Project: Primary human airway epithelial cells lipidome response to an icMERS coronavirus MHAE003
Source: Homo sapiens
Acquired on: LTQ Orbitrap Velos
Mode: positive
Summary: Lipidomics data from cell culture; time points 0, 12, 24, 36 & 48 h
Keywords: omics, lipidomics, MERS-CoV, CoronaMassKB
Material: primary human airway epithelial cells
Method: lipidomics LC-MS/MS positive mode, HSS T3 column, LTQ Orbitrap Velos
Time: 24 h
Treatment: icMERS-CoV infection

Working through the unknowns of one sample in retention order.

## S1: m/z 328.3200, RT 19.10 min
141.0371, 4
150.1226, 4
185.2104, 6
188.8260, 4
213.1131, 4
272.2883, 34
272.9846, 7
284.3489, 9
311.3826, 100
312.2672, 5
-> Composition C20H42NO2+; not identified further. Much of the strong signal is not assigned to this ion.

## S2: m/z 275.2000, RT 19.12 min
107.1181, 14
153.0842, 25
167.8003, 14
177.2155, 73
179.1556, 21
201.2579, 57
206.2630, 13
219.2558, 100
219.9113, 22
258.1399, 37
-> Composition C18H27O2+; not identified further. This scan alone may not settle the call.

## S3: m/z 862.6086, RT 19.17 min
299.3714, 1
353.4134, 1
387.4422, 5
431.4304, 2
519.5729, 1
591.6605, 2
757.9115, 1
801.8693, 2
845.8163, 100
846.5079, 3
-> Tentative composition C42H88NO16+. This scan alone may not settle the call. Much of the strong signal is not assigned to this ion.

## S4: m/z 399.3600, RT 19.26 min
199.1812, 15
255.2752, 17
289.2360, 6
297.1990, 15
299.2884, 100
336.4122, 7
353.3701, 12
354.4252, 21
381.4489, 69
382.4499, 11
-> Composition C23H47N2O3+; not identified further. This scan alone may not settle the call. Much of the strong signal is not assigned to this ion.

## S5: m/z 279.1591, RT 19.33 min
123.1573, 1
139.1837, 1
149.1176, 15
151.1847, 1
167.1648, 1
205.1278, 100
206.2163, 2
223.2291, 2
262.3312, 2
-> Tentative composition C16H23O4+. Much of the strong signal is not assigned to this ion.

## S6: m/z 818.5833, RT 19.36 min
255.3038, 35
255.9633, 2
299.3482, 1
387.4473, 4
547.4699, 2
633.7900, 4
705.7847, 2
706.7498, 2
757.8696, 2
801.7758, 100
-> Composition C40H84NO15+; not identified further. This scan alone may not settle the call. Much of the strong signal is not assigned to this ion.

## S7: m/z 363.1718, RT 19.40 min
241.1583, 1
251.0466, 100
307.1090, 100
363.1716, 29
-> C20H28O4P+; most likely C20H27O4P as [M+H]+. No structure assigned. Likely class: Organic phosphoric acids and derivatives. Estimated probability 0.72.
Fragment ions: 363.1716 precursor | 307.1090 C16H20O4P+ loss of C4H8 | 251.0466 C12H12O4P+
Candidates for C20H27O4P [M+H]+, with the chance of each: 0.28 bis(4-tert-butylphenyl) hydrogen phosphate, CC(C)(C)c1ccc(OP(=O)(O)Oc2ccc(C(C)(C)C)cc2)cc1 | 0.08 bis(2-tert-butylphenyl) hydrogen phosphate, CC(C)(C)c1ccccc1OP(=O)(O)Oc1ccccc1C(C)(C)C | 0.64 other

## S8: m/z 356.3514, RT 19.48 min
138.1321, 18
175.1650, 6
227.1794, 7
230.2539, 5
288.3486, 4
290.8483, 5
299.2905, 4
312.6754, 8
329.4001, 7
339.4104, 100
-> Tentative composition C22H46NO2+. Much of the strong signal is not assigned to this ion.

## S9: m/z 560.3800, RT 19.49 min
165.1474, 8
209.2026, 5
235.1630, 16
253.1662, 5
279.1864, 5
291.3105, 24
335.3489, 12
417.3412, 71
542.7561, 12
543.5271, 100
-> Tentative composition C29H54NO9+. This scan alone may not settle the call. Much of the strong signal is not assigned to this ion.

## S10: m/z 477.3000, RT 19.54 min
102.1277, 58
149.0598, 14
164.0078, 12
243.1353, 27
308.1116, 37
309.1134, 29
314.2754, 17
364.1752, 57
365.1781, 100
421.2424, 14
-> Low-mass fragments fit 102.1277 C6H16N+.

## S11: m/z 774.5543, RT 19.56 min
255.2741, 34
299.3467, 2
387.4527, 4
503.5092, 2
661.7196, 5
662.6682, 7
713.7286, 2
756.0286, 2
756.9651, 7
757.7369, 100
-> Composition C38H80NO14+; not identified further. This scan alone may not settle the call. Much of the strong signal is not assigned to this ion.

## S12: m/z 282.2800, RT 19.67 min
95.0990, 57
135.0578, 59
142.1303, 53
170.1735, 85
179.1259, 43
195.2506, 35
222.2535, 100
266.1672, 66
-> Composition C18H36NO+; not identified further. This scan alone may not settle the call. Much of the strong signal is not assigned to this ion.

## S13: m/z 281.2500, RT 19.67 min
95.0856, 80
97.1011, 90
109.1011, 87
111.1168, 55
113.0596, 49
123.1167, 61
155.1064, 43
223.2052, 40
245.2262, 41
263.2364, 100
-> No confident match or formula.

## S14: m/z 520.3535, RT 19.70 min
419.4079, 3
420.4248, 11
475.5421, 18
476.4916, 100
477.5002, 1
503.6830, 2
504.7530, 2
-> Tentative composition C30H51NO4P+. This scan alone may not settle the call. Much of the strong signal is not assigned to this ion.

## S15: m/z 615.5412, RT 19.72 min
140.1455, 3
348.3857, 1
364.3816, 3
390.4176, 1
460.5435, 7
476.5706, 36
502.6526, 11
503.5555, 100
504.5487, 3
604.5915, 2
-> Reads as inorganic or metal-containing ion. Estimated probability 0.65.

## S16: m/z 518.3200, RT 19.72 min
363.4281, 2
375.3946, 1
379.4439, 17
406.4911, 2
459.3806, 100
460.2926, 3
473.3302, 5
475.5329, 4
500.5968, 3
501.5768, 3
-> Composition C24H50NNaO7P+; not identified further. This scan alone may not settle the call. Much of the strong signal is not assigned to this ion.

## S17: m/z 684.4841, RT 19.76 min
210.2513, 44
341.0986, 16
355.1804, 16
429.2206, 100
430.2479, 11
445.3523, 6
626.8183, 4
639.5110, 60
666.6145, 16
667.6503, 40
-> Reads as siloxane background ion. This scan alone may not settle the call. Estimated probability 0.93.

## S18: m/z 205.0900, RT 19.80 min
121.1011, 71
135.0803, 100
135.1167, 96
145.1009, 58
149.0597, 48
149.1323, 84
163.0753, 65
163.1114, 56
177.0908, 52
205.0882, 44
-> Low-mass fragments fit 145.1009 C11H13+.

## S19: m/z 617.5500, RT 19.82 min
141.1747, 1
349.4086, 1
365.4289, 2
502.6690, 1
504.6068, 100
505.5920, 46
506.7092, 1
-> Reads as inorganic or metal-containing ion. This scan alone may not settle the call. Estimated probability 0.78.

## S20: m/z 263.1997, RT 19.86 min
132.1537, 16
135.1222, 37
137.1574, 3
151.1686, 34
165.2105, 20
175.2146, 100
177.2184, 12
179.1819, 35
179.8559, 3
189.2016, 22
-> Composition C17H27O2+; not identified further. This scan alone may not settle the call. Much of the strong signal is not assigned to this ion.

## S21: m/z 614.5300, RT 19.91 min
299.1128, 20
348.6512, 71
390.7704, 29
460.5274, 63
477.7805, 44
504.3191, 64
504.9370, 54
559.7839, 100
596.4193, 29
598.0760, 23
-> Reads as inorganic or metal-containing ion. This scan alone may not settle the call. Estimated probability 0.78.

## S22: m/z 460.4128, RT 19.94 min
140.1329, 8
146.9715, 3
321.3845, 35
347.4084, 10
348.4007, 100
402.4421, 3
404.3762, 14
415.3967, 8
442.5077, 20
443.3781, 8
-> Tentative composition C30H54NO2+. This scan alone may not settle the call. Much of the strong signal is not assigned to this ion.

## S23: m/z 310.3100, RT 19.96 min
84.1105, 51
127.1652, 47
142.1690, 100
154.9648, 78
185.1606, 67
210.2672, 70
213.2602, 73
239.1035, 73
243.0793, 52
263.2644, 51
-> Tentative composition C20H40NO+. Much of the strong signal is not assigned to this ion.

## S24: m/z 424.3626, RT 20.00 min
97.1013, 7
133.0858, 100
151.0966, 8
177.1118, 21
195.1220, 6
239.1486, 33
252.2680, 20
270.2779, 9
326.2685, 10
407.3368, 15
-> Likely Laureth-5, CCCCCCCCCCCCOCCOCCOCCOCCOCCO or a close isomer (C22H46O6, [M+NH4]+). Estimated probability 0.75.
Fragment ions: 407.3368 C22H47O6+ loss of NH3 | 326.2685 C19H36NO3+ loss of C3H14O3 | 239.1486 C10H23O6+ | 195.1220 C8H19O5+ | 151.0966 C6H15O4+ | 97.1013 C7H13+
Candidates for C22H46O6 [M+NH4]+, with the chance of each: 0.75 Laureth-5, CCCCCCCCCCCCOCCOCCOCCOCCOCCO | 0.25 other

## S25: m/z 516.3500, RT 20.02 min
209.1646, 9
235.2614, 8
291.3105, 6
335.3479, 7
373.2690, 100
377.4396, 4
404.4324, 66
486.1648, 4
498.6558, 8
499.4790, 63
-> Composition C27H50NO8+; not identified further. This scan alone may not settle the call. Much of the strong signal is not assigned to this ion.

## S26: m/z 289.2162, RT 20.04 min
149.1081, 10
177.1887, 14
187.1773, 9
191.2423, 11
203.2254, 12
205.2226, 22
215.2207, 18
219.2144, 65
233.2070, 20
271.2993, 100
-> Tentative composition C19H29O2+. This scan alone may not settle the call. Much of the strong signal is not assigned to this ion.

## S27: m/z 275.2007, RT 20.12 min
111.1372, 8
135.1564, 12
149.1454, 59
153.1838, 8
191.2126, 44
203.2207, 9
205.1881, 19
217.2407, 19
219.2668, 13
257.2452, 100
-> Composition C18H27O2+; not identified further. This scan alone may not settle the call. Much of the strong signal is not assigned to this ion.

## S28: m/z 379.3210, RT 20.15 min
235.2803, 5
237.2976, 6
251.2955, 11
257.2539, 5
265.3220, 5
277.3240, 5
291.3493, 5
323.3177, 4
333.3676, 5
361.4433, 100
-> Composition C24H43O3+; not identified further. This scan alone may not settle the call. Much of the strong signal is not assigned to this ion.

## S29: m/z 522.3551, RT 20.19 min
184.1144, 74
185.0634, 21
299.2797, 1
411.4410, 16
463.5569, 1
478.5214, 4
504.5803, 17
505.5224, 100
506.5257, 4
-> Composition C26H53NO7P+; not identified further. This scan alone may not settle the call. Much of the strong signal is not assigned to this ion.

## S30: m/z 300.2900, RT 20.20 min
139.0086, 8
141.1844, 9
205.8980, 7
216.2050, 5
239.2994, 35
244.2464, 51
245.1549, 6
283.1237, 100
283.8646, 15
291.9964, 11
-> Tentative composition C18H38NO2+. Much of the strong signal is not assigned to this ion.

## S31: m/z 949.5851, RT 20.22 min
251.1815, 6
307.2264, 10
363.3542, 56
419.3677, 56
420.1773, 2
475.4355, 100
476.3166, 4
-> Tentative composition C56H87O8P2+. This scan alone may not settle the call. Estimated probability 0.74.
Fragment ions: 475.4355 C28H59O5+ | 419.3677 C31H47+ | 307.2264 C19H31O3+
Candidates for C28H43O4P [2M+H]+, with the chance of each: 0.29 bis(2,4-ditert-butylphenyl) hydrogen phosphate, CC(C)(C)c1ccc(OP(=O)(O)Oc2ccc(C(C)(C)C)cc2C(C)(C)C)c(C(C)(C)C)c1 | 0.03 bis(2,6-ditert-butylphenyl) hydrogen phosphate, CC(C)(C)c1cccc(C(C)(C)C)c1OP(=O)(O)Oc1c(C(C)(C)C)cccc1C(C)(C)C | 0.68 other

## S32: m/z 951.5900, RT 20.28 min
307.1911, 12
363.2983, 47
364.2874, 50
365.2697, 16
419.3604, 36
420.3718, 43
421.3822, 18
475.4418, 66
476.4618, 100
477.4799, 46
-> Tentative composition C56H87O8P2+. The selected precursor is its M+2 isotope peak. Estimated probability 0.59.

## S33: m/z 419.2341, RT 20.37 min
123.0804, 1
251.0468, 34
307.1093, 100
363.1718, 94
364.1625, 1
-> [M+H]+ of C24H35O4P; a weak lead is CC(C)(C)c1ccc(OP(=O)(O)Oc2ccccc2C(C)(C)C)c(C(C)(C)C)c1 or something close to it. Likely class: Organic phosphoric acids and derivatives. Estimated probability 0.50.
Fragment ions: 363.1718 C20H28O4P+ loss of C4H8 | 307.1093 C16H20O4P+ | 251.0468 C12H12O4P+
Candidates for C24H35O4P [M+H]+, with the chance of each: 0.11 CC(C)(C)c1ccc(OP(=O)(O)Oc2ccccc2C(C)(C)C)c(C(C)(C)C)c1 | 0.05 CC(C)(C)c1ccc(OP(=O)(O)Oc2ccc(C(C)(C)C)cc2C(C)(C)C)cc1 (in silico) | 0.84 other

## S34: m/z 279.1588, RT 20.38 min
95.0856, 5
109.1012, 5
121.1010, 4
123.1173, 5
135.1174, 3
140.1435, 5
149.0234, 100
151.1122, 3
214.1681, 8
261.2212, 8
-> C16H23O4+; most likely C16H22O4 as [M+H]+. No structure assigned. Likely class: Benzene and substituted derivatives. Estimated probability 1.00.
Fragment ions: 149.0234 C8H5O3+ | 123.1173 C9H15+ | 109.1012 C8H13+ | 95.0856 C7H11+
Candidates for C16H22O4 [M+H]+, with the chance of each: 0.27 Dibutyl phthalate, CCCCOC(=O)c1ccccc1C(=O)OCCCC | 0.10 Diisobutyl phthalate, CC(C)COC(=O)c1ccccc1C(=O)OCC(C)C | 0.07 MEHP, CCCCC(CC)COC(=O)c1ccccc1C(=O)O | 0.07 Octyl hydrogen phthalate, CCCCCCCCOC(=O)c1ccccc1C(=O)O | 0.03 di-sec-butyl phthalate, CCC(C)OC(=O)c1ccccc1C(=O)OC(C)CC | 0.46 other
